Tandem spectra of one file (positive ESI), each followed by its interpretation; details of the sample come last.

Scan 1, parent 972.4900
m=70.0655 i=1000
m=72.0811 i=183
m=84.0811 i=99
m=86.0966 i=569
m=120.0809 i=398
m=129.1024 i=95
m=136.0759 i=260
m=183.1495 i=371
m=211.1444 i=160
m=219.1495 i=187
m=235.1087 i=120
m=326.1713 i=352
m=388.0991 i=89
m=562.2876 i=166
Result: Likely formula C50H66N8O12 ([M+H]+, ion C50H67N8O12+). The selected precursor is its M+1 isotope peak. Eluted at 3.9 min.

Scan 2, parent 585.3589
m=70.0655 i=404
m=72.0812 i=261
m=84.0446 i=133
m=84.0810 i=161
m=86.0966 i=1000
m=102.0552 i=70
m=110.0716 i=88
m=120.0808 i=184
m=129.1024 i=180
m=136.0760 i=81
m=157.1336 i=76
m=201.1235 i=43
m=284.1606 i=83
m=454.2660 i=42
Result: Low-mass fragments fit 120.0808 C8H10N+, 86.0966 C5H12N+, 84.0810 C5H10N+, 72.0812 C4H10N+, 70.0655 C4H8N+. Possible markers: 120.0808 (phenylalanine immonium), 86.0966 (leucine or isoleucine immonium), 84.0810 (lysine or pipecolate immonium). Eluted at 3.9 min.

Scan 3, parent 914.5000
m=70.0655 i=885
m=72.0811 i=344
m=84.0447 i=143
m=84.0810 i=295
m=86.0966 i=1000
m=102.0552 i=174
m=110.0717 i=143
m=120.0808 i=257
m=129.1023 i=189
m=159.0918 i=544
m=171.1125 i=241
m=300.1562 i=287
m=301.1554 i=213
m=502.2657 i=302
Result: Ion formula probably C44H68N9O12+. This ion alone may not settle the call. Eluted at 3.9 min.

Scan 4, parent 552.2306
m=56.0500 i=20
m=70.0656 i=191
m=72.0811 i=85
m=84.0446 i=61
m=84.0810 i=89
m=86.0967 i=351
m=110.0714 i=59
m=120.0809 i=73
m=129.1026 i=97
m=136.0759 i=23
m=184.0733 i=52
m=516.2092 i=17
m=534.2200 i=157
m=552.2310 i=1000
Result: Candidate ion formulas, none certain: C24H34N5O10+ (score 0.50, explains 95%); C27H35N3NaO8+ (score 0.13, explains 94%). If right, neutral C24H33N5O10, [M+H]+. Losses from the precursor: H2O to 534.2200. Low-mass fragments fit 120.0809 C8H10N+, 86.0967 C5H12N+, 84.0810 C5H10N+, 72.0811 C4H10N+, 70.0656 C4H8N+. Possible markers: 120.0809 (phenylalanine immonium), 84.0810 (lysine or pipecolate immonium), 70.0656 (proline immonium). Eluted at 3.9 min.

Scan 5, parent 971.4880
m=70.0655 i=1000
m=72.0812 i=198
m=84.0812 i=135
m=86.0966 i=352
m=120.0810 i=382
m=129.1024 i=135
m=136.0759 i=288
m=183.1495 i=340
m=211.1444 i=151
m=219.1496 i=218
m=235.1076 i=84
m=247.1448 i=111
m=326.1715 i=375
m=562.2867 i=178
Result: Fragments: 326.1715 C15H24N3O5+, 120.0810 C8H10N+, 70.0655 C4H8N+. Likely formula C50H66N8O12 ([M+H]+, ion C50H67N8O12+). Eluted at 3.9 min.

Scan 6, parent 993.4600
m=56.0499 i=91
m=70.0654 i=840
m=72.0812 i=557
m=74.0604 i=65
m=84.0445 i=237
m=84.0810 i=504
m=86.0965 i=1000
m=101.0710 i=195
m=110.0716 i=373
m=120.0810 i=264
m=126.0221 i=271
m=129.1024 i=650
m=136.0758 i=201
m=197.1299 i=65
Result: Low-mass fragments fit 110.0716 C5H8N3+, 86.0965 C5H12N+, 84.0810 C5H10N+, 72.0812 C4H10N+, 70.0654 C4H8N+. Possible markers: 110.0716 (histidine immonium), 86.0965 (leucine or isoleucine immonium), 84.0810 (lysine or pipecolate immonium). Eluted at 3.9 min.

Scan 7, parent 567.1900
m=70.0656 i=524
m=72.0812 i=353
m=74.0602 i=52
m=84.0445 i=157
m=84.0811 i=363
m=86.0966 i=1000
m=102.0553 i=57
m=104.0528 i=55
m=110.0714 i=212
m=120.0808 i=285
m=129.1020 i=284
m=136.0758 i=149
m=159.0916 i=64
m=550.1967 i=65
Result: Candidate ion formulas, none certain: C19H31N6O14+ (score 0.13, explains 91%). Low-mass fragments fit 120.0808 C8H10N+, 86.0966 C5H12N+, 84.0811 C5H10N+, 72.0812 C4H10N+, 70.0656 C4H8N+. Possible markers: 120.0808 (phenylalanine immonium), 86.0966 (leucine or isoleucine immonium), 84.0811 (lysine or pipecolate immonium). Eluted at 3.9 min.

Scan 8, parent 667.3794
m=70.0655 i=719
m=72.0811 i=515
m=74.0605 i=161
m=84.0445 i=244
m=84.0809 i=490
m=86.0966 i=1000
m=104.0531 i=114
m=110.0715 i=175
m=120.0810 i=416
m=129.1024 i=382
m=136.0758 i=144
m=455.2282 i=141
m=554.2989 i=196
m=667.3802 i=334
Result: Likely formula C33H52N6O7 ([M+Na]+, ion C33H52N6NaO7+). This ion alone may not settle the call. Eluted at 4.0 min.

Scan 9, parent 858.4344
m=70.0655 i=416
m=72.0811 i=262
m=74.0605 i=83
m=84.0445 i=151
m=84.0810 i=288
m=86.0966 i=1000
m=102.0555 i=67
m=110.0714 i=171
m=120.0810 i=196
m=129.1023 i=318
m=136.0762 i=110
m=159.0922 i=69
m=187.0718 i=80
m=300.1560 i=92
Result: Low-mass fragments fit 120.0810 C8H10N+, 86.0966 C5H12N+, 84.0810 C5H10N+, 72.0811 C4H10N+, 70.0655 C4H8N+. Possible markers: 120.0810 (phenylalanine immonium), 86.0966 (leucine or isoleucine immonium), 84.0810 (lysine or pipecolate immonium). Eluted at 4.0 min.

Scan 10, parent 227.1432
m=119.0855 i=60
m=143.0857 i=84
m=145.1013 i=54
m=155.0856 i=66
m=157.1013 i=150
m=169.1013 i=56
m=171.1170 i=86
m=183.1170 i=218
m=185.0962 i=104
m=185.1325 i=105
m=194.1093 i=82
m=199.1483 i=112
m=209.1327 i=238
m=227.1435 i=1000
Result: Losses from the precursor: H2O to 209.1327, CO to 199.1483, C2H2O to 185.1325, C3H6 to 185.0962. Low-mass fragments fit 171.1170 C13H15+, 157.1013 C12H13+, 155.0856 C12H11+, 143.0857 C11H11+, 119.0855 C9H11+. Eluted at 4.1 min.

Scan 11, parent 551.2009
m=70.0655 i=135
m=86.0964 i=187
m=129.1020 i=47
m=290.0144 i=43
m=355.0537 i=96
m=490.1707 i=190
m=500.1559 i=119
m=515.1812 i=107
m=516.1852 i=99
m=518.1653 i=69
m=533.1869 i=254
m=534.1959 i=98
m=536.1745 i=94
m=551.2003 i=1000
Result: Losses from the precursor: 2 H2O to 515.1812. Low-mass fragments fit 86.0964 C5H12N+, 70.0655 C4H8N+. Possible markers: 70.0655 (proline immonium). Eluted at 4.1 min.

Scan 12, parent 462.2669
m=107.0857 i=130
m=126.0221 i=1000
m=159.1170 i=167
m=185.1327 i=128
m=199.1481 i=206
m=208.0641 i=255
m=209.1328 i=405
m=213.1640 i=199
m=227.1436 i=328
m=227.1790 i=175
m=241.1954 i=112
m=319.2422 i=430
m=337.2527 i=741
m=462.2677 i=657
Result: Ion formula probably C26H40NO4S+. Eluted at 4.1 min.

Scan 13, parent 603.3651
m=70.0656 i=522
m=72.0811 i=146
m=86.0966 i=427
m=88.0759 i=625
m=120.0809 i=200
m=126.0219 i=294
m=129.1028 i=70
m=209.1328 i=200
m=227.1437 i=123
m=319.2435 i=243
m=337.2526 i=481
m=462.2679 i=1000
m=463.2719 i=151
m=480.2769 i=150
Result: Ion formula probably C26H51N8O6S+. The call may need more than this one scan. Eluted at 4.1 min.

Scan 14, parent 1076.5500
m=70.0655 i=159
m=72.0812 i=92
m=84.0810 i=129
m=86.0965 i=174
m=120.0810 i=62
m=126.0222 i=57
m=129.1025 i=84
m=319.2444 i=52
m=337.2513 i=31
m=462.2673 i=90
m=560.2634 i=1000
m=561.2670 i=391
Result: Low-mass fragments fit 120.0810 C8H10N+, 86.0965 C5H12N+, 84.0810 C5H10N+, 72.0812 C4H10N+, 70.0655 C4H8N+. Possible markers: 86.0965 (leucine or isoleucine immonium), 70.0655 (proline immonium). Eluted at 4.1 min.

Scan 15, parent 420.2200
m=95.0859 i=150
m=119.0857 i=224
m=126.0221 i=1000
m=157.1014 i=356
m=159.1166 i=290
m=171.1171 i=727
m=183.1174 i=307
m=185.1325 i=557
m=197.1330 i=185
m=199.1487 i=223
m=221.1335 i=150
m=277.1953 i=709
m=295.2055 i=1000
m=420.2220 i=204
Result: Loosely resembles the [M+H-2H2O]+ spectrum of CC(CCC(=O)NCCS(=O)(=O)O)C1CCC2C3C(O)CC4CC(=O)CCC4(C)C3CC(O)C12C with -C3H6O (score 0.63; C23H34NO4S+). Candidate ion formulas, none certain: C23H34NO4S+ (score 0.83, explains 97%). If right, neutral C23H33NO4S, [M+H]+. Low-mass fragments fit 171.1171 C13H15+, 159.1166 C12H15+, 157.1014 C12H13+, 119.0857 C9H11+, 95.0859 C7H11+. Eluted at 4.2 min.

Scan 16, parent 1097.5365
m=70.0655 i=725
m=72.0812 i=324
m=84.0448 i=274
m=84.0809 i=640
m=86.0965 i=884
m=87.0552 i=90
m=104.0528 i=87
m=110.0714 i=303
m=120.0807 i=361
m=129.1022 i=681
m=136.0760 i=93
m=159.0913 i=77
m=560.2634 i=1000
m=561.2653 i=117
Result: Low-mass fragments fit 120.0807 C8H10N+, 86.0965 C5H12N+, 84.0809 C5H10N+, 72.0812 C4H10N+, 70.0655 C4H8N+. Possible markers: 120.0807 (phenylalanine immonium), 86.0965 (leucine or isoleucine immonium), 84.0809 (lysine or pipecolate immonium). Eluted at 4.2 min.

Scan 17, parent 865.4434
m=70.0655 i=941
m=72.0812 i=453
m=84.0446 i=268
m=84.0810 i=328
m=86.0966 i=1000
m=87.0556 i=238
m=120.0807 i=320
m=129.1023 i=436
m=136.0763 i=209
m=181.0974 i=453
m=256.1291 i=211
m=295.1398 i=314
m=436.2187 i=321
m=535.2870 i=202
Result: Low-mass fragments fit 120.0807 C8H10N+, 86.0966 C5H12N+, 84.0810 C5H10N+, 72.0812 C4H10N+, 70.0655 C4H8N+. Possible markers: 120.0807 (phenylalanine immonium), 86.0966 (leucine or isoleucine immonium), 84.0810 (lysine or pipecolate immonium). Eluted at 4.2 min.

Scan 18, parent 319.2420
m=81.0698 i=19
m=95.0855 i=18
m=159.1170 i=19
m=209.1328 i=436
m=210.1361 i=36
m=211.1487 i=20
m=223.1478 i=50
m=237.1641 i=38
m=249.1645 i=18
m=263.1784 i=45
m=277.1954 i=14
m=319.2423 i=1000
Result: Fragment formulas: 237.1641 C18H21+, 223.1478 C17H19+, 211.1487 C16H19+, 209.1328 C16H17+. Ion formula probably C24H31+. Eluted at 4.2 min.

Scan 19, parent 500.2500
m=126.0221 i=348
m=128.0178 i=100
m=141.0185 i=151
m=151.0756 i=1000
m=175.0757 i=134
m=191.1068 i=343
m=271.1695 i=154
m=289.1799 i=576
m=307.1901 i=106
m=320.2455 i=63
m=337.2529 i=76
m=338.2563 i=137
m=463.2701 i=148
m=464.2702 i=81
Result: Likely formula C24H34O10 ([M+NH4]+, ion C24H38NO10+). Eluted at 4.2 min.

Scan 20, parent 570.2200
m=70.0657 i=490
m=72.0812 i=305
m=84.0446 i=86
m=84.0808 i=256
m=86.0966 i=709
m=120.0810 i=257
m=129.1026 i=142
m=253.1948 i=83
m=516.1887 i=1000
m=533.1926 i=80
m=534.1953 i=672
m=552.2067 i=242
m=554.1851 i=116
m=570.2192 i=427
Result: Losses from the precursor: 3 H2O to 516.1887. Low-mass fragments fit 120.0810 C8H10N+, 86.0966 C5H12N+, 84.0808 C5H10N+, 72.0812 C4H10N+, 70.0657 C4H8N+. Possible markers: 120.0810 (phenylalanine immonium), 86.0966 (leucine or isoleucine immonium), 84.0808 (lysine or pipecolate immonium). Eluted at 4.2 min.

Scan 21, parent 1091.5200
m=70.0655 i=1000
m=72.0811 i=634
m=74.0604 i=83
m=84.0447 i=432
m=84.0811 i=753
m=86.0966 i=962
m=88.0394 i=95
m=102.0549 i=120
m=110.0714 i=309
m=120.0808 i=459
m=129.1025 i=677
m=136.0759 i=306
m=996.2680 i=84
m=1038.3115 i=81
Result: Low-mass fragments fit 120.0808 C8H10N+, 86.0966 C5H12N+, 84.0811 C5H10N+, 72.0811 C4H10N+, 70.0655 C4H8N+. Possible markers: 120.0808 (phenylalanine immonium), 86.0966 (leucine or isoleucine immonium), 84.0811 (lysine or pipecolate immonium). Eluted at 4.3 min.

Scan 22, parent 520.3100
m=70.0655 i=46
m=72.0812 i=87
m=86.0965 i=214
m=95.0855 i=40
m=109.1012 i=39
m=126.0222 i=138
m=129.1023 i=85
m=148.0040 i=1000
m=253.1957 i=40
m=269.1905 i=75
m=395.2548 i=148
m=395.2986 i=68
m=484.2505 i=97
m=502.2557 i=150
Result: Low-mass fragments fit 86.0965 C5H12N+, 72.0812 C4H10N+. Possible markers: 86.0965 (leucine or isoleucine immonium). Eluted at 4.4 min.

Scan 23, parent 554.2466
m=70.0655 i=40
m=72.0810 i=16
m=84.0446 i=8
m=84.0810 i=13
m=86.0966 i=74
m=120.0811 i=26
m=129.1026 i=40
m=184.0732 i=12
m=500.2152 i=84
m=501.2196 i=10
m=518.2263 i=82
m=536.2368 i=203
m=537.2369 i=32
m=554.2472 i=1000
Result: Candidate ion formulas, none certain: C27H37N3NaO8+ (score 0.54, explains 83%). If right, neutral C27H37N3O8, [M+Na]+. Losses from the precursor: H2O to 536.2368, 2 H2O to 518.2263, 3 H2O to 500.2152. Low-mass fragments fit 120.0811 C8H10N+, 86.0966 C5H12N+, 84.0810 C5H10N+, 72.0810 C4H10N+, 70.0655 C4H8N+. Possible markers: 70.0655 (proline immonium). Eluted at 4.4 min.

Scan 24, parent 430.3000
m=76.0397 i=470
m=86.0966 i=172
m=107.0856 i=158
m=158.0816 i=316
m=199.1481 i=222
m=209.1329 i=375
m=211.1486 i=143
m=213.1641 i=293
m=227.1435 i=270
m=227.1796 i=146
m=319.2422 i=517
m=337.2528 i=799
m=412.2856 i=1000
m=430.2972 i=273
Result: Low-mass fragments fit 158.0816 C7H12NO3+, 107.0856 C8H11+, 86.0966 C5H12N+, 76.0397 C2H6NO2+. Possible markers: 86.0966 (leucine or isoleucine immonium). Eluted at 4.4 min.

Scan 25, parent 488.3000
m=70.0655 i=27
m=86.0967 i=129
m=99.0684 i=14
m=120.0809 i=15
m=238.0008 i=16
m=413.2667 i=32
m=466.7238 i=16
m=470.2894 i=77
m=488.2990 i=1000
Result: Fragment formulas: 470.2894 C26H41NNaO5+, 86.0967 C5H12N+. [M+Na]+ of C26H43NO6; probably glycocholic acid, CC(CCC(=O)NCC(=O)O)C1CCC2C3C(O)CC4CC(O)CCC4(C)C3CC(O)C12C or a near isomer. Likely class: Steroids and steroid derivatives. Eluted at 4.5 min.

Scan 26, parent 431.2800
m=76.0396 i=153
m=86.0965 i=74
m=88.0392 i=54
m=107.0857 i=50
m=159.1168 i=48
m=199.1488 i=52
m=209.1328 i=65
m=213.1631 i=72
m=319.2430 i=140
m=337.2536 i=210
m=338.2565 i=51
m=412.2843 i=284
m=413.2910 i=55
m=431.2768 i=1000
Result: Low-mass fragments fit 159.1168 C12H15+, 107.0857 C8H11+, 88.0392 C3H6NO2+, 86.0965 C5H12N+, 76.0396 C2H6NO2+. Possible markers: 86.0965 (leucine or isoleucine immonium). Eluted at 4.5 min.

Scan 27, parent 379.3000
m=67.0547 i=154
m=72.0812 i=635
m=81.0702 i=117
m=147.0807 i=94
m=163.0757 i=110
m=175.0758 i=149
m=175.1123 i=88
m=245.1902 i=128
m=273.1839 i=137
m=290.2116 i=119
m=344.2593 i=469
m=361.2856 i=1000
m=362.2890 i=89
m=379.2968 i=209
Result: Low-mass fragments fit 81.0702 C6H9+, 72.0812 C4H10N+, 67.0547 C5H7+. Eluted at 4.5 min.

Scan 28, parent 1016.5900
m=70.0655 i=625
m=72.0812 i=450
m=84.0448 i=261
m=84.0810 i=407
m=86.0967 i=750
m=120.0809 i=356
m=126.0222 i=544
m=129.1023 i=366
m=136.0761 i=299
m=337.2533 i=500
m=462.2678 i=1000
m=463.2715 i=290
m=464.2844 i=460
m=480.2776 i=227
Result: Low-mass fragments fit 120.0809 C8H10N+, 86.0967 C5H12N+, 84.0810 C5H10N+, 72.0812 C4H10N+, 70.0655 C4H8N+. Possible markers: 120.0809 (phenylalanine immonium), 86.0967 (leucine or isoleucine immonium), 84.0810 (lysine or pipecolate immonium). Eluted at 4.6 min.

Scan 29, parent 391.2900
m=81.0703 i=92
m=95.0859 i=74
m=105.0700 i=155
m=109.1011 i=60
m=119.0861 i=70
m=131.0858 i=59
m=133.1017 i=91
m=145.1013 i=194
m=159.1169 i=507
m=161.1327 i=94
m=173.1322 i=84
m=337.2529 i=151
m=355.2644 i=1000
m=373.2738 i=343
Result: Low-mass fragments fit 161.1327 C12H17+, 159.1169 C12H15+, 145.1013 C11H13+, 105.0700 C8H9+, 81.0703 C6H9+. Eluted at 4.6 min.

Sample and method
Organism: Mus musculus
Mass spectrometer: Q Exactive
This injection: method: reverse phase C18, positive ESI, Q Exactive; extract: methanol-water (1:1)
Title: ABX 3D Mouse Plates 1-16
